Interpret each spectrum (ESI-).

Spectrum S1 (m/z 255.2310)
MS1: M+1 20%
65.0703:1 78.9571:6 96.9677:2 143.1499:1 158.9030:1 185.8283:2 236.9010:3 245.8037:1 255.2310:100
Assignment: Best ion formula, uncertain: C16H31O2-. Retention time: 9.5 min. Energy setting: 35.

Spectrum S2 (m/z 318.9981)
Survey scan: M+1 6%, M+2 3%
78.9572:39 96.9677:49 124.0056:8 133.9901:6 149.9846:31 221.0219:91[C7H10O6P- (loss of H3PO4)] 239.0323:100[C7H12O7P- (loss of HPO3)] 282.9779:15[C7H9O8P2- (loss of 2 H2O)] 300.9875:11[C7H11O9P2- (loss of H2O)] 318.9988:9[C7H13O10P2- precursor]
Assignment: Best ion formula, uncertain: C7H13O10P2-. Estimated probability 0.76. Retention time: 9.8 min. Energy setting: 35.

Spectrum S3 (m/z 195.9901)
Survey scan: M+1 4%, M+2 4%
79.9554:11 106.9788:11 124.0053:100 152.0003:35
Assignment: C4H6NO6S-; most likely C4H7NO6S as [M-H]-. No structure assigned. Some main peaks are unassigned, so the spectrum may be mixed. Retention time: 9.9 min. Energy setting: 35.

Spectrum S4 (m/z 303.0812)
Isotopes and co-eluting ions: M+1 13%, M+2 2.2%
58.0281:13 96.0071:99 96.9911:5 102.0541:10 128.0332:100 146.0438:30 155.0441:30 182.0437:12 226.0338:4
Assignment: [M-H]- of C11H16N2O8; probably spaglumic acid, CC(=O)NC(CC(=O)O)C(=O)NC(CCC(=O)O)C(=O)O or a near isomer. Retention time: 9.9 min. Energy setting: 35.

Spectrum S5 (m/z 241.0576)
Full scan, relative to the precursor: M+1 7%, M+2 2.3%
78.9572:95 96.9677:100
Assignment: C6H14N2O6P-; most likely C6H15N2O6P as [M-H]-. No structure assigned. Some main peaks are unassigned, so the spectrum may be mixed. Retention time: 9.9 min. Energy setting: 35.

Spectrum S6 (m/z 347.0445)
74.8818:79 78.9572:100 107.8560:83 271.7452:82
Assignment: Reads as inorganic or metal-containing ion. Estimated probability 0.65. Retention time: 10.1 min. Energy setting: 35.

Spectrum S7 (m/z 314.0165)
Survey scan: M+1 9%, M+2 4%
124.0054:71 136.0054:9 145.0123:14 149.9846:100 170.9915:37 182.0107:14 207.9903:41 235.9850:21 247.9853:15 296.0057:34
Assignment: Best ion formula, uncertain: C8H12NO10S-. This ion alone may not settle the call. Retention time: 10.1 min. Energy setting: 35.

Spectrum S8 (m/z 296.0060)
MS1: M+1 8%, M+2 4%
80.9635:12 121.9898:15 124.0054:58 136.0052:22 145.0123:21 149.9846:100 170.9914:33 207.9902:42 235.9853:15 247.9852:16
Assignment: Ion formula C8H10NO9S-; adduct and structure open. Retention time: 10.1 min. Energy setting: 35.

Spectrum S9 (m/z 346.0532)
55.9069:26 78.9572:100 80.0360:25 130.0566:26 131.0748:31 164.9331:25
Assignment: Ion formula C10H13N5O7P-; adduct and structure open. A better scan would help confirm this. Some main peaks are unassigned, so the spectrum may be mixed. Retention time: 10.2 min. Energy setting: 35.

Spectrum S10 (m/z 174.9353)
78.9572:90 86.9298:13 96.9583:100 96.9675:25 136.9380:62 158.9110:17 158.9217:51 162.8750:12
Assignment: Reads as inorganic or metal-containing ion. Estimated probability 0.80. Retention time: 10.4 min. Energy setting: 35.

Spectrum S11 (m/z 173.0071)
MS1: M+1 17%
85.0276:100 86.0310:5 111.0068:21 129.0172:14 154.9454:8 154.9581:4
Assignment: Ion formula C6H5O6-; adduct and structure open. A better scan would help confirm this. Some main peaks are unassigned, so the spectrum may be mixed. Retention time: 10.6 min. Energy setting: 35.

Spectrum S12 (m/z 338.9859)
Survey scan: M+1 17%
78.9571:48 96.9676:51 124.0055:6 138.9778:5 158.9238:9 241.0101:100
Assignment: Ion formula C6H13O12P2-; adduct and structure open. A better scan would help confirm this. Retention time: 10.7 min. Energy setting: 35.

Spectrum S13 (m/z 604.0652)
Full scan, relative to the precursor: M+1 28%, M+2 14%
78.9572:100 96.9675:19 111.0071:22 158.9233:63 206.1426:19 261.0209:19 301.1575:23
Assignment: Ion formula C16H24N5O16P2-; adduct and structure open. Some main peaks are unassigned, so the spectrum may be mixed. Retention time: 10.8 min. Energy setting: 35.

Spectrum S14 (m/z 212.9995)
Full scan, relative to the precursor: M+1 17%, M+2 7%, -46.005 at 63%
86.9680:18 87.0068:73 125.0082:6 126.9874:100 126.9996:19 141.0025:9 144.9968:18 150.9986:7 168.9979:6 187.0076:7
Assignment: Best ion formula, uncertain: C6H6NaO7-. This ion alone may not settle the call. Retention time: 10.9 min. Energy setting: 35.

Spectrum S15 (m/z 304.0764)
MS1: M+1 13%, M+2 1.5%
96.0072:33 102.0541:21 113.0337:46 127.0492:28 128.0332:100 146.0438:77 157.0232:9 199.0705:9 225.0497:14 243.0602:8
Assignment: C10H14N3O8-; most likely C10H15N3O8 as [M-H]-. No structure assigned. Retention time: 11.1 min. Energy setting: 35.

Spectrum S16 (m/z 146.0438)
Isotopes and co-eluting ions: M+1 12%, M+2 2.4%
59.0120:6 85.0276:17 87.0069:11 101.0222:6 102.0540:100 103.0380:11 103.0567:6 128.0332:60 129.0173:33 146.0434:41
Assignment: Losses from the precursor: NH3 to 129.0173, H2O to 128.0332, HNCO to 103.0380, CO2 to 102.0540. Retention time: 11.6 min. Energy setting: 35.

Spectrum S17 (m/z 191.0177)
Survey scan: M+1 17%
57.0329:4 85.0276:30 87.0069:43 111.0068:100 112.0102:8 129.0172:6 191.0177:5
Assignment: Best ion formula, uncertain: C6H7O7-. A better scan would help confirm this. Some main peaks are unassigned, so the spectrum may be mixed. Retention time: 11.6 min. Energy setting: 35.

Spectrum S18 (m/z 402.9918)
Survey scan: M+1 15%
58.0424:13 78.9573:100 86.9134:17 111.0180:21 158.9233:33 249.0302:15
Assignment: Ion formula C9H13N2O12P2-; adduct and structure open. Some main peaks are unassigned, so the spectrum may be mixed. Retention time: 11.6 min. Energy setting: 35.

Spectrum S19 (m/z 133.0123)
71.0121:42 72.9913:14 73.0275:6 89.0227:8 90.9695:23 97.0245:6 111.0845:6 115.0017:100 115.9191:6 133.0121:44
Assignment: Losses from the precursor: H2O to 115.0017. The spectrum may be mixed. Retention time: 11.6 min. Energy setting: 35.

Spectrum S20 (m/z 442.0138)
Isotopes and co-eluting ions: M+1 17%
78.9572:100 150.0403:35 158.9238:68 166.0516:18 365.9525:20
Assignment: [M-H]- of C10H15N5O11P2, probably Guanosine diphosphate, Nc1nc(=O)c2ncn(C3OC(COP(=O)(O)OP(=O)(O)O)C(O)C3O)c2[nH]1. Some main peaks are unassigned, so the spectrum may be mixed. Retention time: 11.9 min. Energy setting: 35.

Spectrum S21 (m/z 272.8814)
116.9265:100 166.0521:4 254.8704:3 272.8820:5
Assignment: Reads as inorganic or metal-containing ion. Estimated probability 0.80. Retention time: 11.9 min. Energy setting: 35.

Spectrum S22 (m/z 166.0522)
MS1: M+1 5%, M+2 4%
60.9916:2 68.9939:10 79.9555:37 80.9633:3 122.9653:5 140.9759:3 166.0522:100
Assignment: Best ion formula, uncertain: C7H9N3P-. Possibly formed in the source. Retention time: 12.1 min. Energy setting: 35.

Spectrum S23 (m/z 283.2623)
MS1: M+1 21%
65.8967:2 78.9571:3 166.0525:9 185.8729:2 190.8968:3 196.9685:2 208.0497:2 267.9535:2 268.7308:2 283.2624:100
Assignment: Best ion formula, uncertain: C18H35O2-. A better scan would help confirm this. Retention time: 12.1 min. Energy setting: 35.

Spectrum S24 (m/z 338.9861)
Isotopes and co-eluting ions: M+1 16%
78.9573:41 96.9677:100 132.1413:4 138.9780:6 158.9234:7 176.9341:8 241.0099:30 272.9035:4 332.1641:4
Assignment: Ion formula C6H13O12P2-; adduct and structure open. A better scan would help confirm this. Some main peaks are unassigned, so the spectrum may be mixed. Retention time: 12.3 min. Energy setting: 35.

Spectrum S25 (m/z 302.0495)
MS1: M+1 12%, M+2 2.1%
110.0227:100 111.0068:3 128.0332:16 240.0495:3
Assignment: C11H12NO9-; most likely C11H15NO10 as [M-H-H2O]-. No structure assigned. Likely class: Carboxylic acids and derivatives. This ion alone may not settle the call. Estimated probability 0.88. Retention time: 12.4 min. Energy setting: 35.

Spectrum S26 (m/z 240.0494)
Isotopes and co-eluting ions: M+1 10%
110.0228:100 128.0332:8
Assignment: C10H10NO6-; most likely C10H11NO6 as [M-H]-. No structure assigned. A better scan would help confirm this. Estimated probability 0.76. Retention time: 12.5 min. Energy setting: 35.

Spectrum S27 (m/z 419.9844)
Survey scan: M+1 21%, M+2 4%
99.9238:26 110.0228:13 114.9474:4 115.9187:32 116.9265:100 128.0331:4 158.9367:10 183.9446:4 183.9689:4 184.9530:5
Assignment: Reads as inorganic or metal-containing ion. Estimated probability 0.80. Retention time: 12.7 min. Energy setting: 35.

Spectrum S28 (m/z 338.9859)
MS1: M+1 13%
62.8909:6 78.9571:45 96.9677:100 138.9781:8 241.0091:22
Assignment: Ion formula C6H13O12P2-; adduct and structure open. A better scan would help confirm this. Some main peaks are unassigned, so the spectrum may be mixed. Retention time: 12.8 min. Energy setting: 35.

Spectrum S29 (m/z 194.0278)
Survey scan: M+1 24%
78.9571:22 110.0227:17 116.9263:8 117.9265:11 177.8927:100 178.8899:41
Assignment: Reads as inorganic or metal-containing ion. Estimated probability 0.80. Retention time: 12.8 min. Energy setting: 35.

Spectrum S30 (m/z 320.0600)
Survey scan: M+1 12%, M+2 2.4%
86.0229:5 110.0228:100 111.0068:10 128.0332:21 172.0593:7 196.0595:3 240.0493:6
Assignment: Best ion formula, uncertain: C11H14NO10-. This ion alone may not settle the call. Estimated probability 0.79. Retention time: 12.8 min. Energy setting: 35.

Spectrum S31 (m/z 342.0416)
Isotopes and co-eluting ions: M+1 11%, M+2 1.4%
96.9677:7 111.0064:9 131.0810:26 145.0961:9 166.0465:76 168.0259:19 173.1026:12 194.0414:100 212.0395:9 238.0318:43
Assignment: Ion formula C11H13NNaO10-; adduct and structure open. This ion alone may not settle the call. Retention time: 12.9 min. Energy setting: 35.

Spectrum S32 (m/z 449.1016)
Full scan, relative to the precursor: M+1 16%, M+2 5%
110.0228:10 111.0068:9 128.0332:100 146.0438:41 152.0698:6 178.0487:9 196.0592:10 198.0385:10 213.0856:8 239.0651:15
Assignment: Best ion formula, uncertain: C16H21N2O13-. Retention time: 13.5 min. Energy setting: 35.

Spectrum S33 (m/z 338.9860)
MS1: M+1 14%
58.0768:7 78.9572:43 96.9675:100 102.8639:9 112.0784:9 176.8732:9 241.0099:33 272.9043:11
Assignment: Ion formula C6H13O12P2-; adduct and structure open. A better scan would help confirm this. Some main peaks are unassigned, so the spectrum may be mixed. Retention time: 13.6 min. Energy setting: 35.

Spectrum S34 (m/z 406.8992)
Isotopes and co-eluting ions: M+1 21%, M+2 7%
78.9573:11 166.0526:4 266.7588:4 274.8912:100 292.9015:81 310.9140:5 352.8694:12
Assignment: Reads as inorganic or metal-containing ion. Estimated probability 0.80. Retention time: 13.9 min. Energy setting: 35.

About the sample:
Sample origin: Mus musculus
MS platform: Thermo Q Exactive Orbitrap
Sample metadata: treatment: 13C-glucose infusion of dam for 3 hours; time: embryonic day 15; material: fetal brain; genotype: Akita diabetic dam; health: diabetic pregnancy (hyperglycemic)
Project: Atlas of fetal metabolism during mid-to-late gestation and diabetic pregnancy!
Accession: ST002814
